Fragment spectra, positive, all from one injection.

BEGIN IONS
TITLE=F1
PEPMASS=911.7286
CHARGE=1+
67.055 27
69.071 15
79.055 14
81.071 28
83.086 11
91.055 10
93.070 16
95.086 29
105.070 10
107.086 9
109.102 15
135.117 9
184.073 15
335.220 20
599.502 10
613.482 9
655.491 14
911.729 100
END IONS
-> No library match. Formula: undetermined. Fragments with one fitting formula: 135.117 C10H15+, 109.102 C8H13+, 107.086 C8H11+, 105.070 C8H9+, 95.086 C7H11+, 93.070 C7H9+, 91.055 C7H7+, 83.086 C6H11+, 81.071 C6H9+, 79.055 C6H7+, 69.071 C5H9+, 67.055 C5H7+. Possible markers: 91.055 (benzyl or tropylium). tR 11.6 min.

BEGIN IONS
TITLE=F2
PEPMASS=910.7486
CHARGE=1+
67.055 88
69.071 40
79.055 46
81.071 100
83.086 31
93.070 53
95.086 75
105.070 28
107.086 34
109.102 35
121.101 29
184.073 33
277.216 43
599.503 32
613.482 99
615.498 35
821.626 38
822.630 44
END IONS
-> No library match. Formula: undetermined. Fragments with one fitting formula: 121.101 C9H13+, 109.102 C8H13+, 107.086 C8H11+, 105.070 C8H9+, 95.086 C7H11+, 93.070 C7H9+, 83.086 C6H11+, 81.071 C6H9+, 79.055 C6H7+, 69.071 C5H9+, 67.055 C5H7+. tR 11.6 min.

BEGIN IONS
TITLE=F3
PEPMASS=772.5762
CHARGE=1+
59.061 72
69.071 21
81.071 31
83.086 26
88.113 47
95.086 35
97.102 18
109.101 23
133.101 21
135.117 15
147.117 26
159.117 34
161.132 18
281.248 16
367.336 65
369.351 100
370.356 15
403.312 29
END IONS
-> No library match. Formula: undetermined. Fragments with one fitting formula: 161.132 C12H17+, 159.117 C12H15+, 147.117 C11H15+, 135.117 C10H15+, 133.101 C10H13+, 109.101 C8H13+, 97.102 C7H13+, 95.086 C7H11+, 88.113 C5H14N+, 83.086 C6H11+, 81.071 C6H9+, 69.071 C5H9+, 59.061 C2H7N2+. tR 11.6 min.

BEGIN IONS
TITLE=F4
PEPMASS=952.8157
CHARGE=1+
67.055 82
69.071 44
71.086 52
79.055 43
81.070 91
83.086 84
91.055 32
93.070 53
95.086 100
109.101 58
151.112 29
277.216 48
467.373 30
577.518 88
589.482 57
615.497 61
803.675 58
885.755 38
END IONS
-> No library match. Formula: undetermined. Fragments with one fitting formula: 109.101 C8H13+, 95.086 C7H11+, 93.070 C7H9+, 91.055 C7H7+, 83.086 C6H11+, 81.070 C6H9+, 79.055 C6H7+, 71.086 C5H11+, 69.071 C5H9+, 67.055 C5H7+. Possible markers: 91.055 (benzyl or tropylium). tR 11.6 min.

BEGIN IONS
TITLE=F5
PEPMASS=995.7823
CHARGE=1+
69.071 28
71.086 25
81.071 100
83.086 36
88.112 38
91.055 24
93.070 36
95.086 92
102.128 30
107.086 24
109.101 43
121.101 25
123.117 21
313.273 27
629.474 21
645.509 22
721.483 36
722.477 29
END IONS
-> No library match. Formula: undetermined. Fragments with one fitting formula: 123.117 C9H15+, 121.101 C9H13+, 109.101 C8H13+, 107.086 C8H11+, 102.128 C6H16N+, 95.086 C7H11+, 93.070 C7H9+, 91.055 C7H7+, 88.112 C5H14N+, 83.086 C6H11+, 81.071 C6H9+, 71.086 C5H11+, 69.071 C5H9+. Possible markers: 91.055 (benzyl or tropylium). tR 11.6 min.

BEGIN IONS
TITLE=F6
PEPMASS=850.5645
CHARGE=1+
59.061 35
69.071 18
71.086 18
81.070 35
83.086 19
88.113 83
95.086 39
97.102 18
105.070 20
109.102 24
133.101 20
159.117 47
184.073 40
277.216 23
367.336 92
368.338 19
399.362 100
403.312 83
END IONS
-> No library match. Formula: undetermined. Fragments with one fitting formula: 159.117 C12H15+, 133.101 C10H13+, 109.102 C8H13+, 105.070 C8H9+, 97.102 C7H13+, 95.086 C7H11+, 88.113 C5H14N+, 83.086 C6H11+, 81.070 C6H9+, 71.086 C5H11+, 69.071 C5H9+, 59.061 C2H7N2+. tR 11.6 min.

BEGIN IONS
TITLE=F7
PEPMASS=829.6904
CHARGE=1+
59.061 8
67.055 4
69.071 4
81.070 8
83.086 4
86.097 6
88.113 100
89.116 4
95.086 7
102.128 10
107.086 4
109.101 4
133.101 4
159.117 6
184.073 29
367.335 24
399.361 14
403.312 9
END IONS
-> Tentative composition C48H94NO9+. The selected precursor is its M+1 isotope peak. Confidence 0.58. tR 11.6 min.

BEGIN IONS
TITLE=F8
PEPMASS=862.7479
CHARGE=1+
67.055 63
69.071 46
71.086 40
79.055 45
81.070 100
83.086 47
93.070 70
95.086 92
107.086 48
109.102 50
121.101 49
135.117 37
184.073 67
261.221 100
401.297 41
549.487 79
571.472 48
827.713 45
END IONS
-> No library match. Formula: undetermined. Mass differences fit H2O + NH3 to 827.713. Fragments with one fitting formula: 135.117 C10H15+, 121.101 C9H13+, 109.102 C8H13+, 107.086 C8H11+, 95.086 C7H11+, 93.070 C7H9+, 83.086 C6H11+, 81.070 C6H9+, 79.055 C6H7+, 71.086 C5H11+, 69.071 C5H9+, 67.055 C5H7+. tR 11.6 min.

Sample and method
Source: Homo sapiens
This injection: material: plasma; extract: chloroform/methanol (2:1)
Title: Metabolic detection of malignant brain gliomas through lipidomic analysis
Tags: Malignant brain gliomas, Lipidomics
